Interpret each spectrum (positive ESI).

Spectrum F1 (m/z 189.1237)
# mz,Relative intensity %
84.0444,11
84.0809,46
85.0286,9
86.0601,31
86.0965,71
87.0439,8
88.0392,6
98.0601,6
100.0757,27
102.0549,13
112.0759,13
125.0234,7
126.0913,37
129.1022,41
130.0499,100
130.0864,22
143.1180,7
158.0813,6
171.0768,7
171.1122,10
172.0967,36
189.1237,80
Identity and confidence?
C8H17N2O3+; most likely C8H16N2O3 as [M+H]+. No structure assigned. Estimated probability 0.85. tR 0.7 min.
Annotated peaks: m/z 84.0444 C4H6NO+ (C4H11NO2 lost) | m/z 84.0809 C5H10N+ (C3H7NO3 lost) | m/z 85.0286 C4H5O2+ (C4H12N2O lost) | m/z 86.0601 C4H8NO+ (C4H9NO2 lost) | m/z 86.0965 C5H12N+ (C3H5NO3 lost) | m/z 87.0439 C4H7O2+ (C4H10N2O lost) | m/z 88.0392 C3H6NO2+ (C5H11NO lost) | m/z 98.0601 C5H8NO+ (C3H9NO2 lost) | m/z 100.0757 C5H10NO+ (C3H7NO2 lost) | m/z 102.0549 C4H8NO2+ (C4H9NO lost) | m/z 112.0759 C6H10NO+ (C2H7NO2 lost) | m/z 126.0913 C7H12NO+ (CH5NO2 lost) | m/z 129.1022 C6H13N2O+ (C2H4O2 lost) | m/z 130.0499 C5H8NO3+ (C3H9N lost) | m/z 130.0864 C6H12NO2+ (C2H5NO lost) | m/z 143.1180 C7H15N2O+ (CH2O2 lost) | m/z 158.0813 C7H12NO3+ (CH5N lost) | m/z 171.1122 C8H15N2O2+ (H2O lost) | m/z 172.0967 C8H14NO3+ (NH3 lost) | m/z 189.1237 precursor
Candidates for C8H16N2O3 [M+H]+, with the chance of each: N-alpha-acetyllysine, CC(=O)NC(CCCCN)C(=O)O, p=0.16 | none of these, p=0.84

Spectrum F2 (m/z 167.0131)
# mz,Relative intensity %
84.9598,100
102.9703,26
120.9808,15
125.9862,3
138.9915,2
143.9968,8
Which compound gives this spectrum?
Likely inorganic or metal-containing ion. Estimated probability 0.80. tR 0.7 min.

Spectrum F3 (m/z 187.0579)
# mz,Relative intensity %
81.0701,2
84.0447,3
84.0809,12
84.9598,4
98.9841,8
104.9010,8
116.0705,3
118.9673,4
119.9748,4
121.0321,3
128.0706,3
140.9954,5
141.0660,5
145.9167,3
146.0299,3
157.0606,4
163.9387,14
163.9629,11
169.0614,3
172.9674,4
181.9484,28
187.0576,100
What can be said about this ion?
Fragments with one fitting formula: 157.0606 C6H9N2O3+, 141.0660 C6H9N2O2+, 84.0447 C4H6NO+. Formula: undetermined. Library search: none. tR 0.7 min.

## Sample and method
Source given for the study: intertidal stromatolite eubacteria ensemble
MS platform: Q Exactive
This injection: site: S4; method: C18 reverse phase, positive ESI, Q Exactive; setting: stromatolite barrage pool; material: pool water (dissolved organic matter)
Project: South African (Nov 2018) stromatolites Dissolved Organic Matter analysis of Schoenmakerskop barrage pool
